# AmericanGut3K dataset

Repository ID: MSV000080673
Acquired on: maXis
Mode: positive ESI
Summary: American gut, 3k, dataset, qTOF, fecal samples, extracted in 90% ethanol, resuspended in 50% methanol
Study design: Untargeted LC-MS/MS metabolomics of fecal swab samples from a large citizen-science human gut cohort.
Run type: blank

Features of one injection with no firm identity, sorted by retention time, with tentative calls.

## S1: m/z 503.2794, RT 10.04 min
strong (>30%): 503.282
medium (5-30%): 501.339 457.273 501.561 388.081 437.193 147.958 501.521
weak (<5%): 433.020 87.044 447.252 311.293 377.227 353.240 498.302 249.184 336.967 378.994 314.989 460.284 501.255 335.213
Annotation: Losses from the precursor: CH2O2 to 457.273. Fragments with one fitting formula: 87.044 C4H7O2+.

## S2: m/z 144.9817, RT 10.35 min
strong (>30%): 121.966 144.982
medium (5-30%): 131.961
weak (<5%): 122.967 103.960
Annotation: Likely inorganic or metal-containing ion. Confidence 0.80.

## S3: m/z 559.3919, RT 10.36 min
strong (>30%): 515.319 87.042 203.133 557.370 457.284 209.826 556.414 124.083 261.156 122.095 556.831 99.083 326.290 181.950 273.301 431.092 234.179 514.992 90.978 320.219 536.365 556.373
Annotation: Fragments with one fitting formula: 122.095 C8H12N+.

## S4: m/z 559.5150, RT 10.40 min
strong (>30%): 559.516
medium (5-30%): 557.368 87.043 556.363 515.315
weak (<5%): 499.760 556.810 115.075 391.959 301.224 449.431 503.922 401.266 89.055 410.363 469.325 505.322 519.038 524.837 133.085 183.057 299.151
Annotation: Best ion formula, uncertain: C34H68N2NaO2+. This ion alone may not settle the call.

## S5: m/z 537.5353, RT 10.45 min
strong (>30%): 282.280 [C18H36NO+] 537.535 [precursor]
medium (5-30%): 283.283 281.294 [C18H37N2+] 299.306 [C18H39N2O+]
weak (<5%): 300.307 310.311
Annotation: Tentatively N-[2-(hexadecanoylamino)ethyl]hexadecanamide, CCCCCCCCCCCCCCCC(=O)NCCNC(=O)CCCCCCCCCCCCCCC or a related isomer (C34H68N2O2, [M+H]+). Class: Fatty Acyls. Confidence 0.68.
Chance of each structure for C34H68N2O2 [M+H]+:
N-[2-(hexadecanoylamino)ethyl]hexadecanamide, CCCCCCCCCCCCCCCC(=O)NCCNC(=O)CCCCCCCCCCCCCCC (0.68)
other (0.32)

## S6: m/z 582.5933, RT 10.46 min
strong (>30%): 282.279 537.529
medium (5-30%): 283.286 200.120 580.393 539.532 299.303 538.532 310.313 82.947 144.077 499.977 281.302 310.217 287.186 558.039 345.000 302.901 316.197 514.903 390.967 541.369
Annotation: Best ion formula, uncertain: C36H76N3O2+. This scan alone may not settle the call.

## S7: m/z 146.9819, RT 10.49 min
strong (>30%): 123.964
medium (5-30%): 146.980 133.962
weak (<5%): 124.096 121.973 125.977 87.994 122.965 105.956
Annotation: Likely inorganic or metal-containing ion. Confidence 0.80.

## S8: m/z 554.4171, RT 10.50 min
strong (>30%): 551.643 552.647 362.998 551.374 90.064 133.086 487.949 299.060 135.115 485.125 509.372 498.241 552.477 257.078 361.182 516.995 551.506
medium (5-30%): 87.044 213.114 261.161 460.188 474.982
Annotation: Fragments with one fitting formula: 133.086 C6H13O3+, 87.044 C4H7O2+. Possible markers: 133.086 (polyethylene glycol unit).
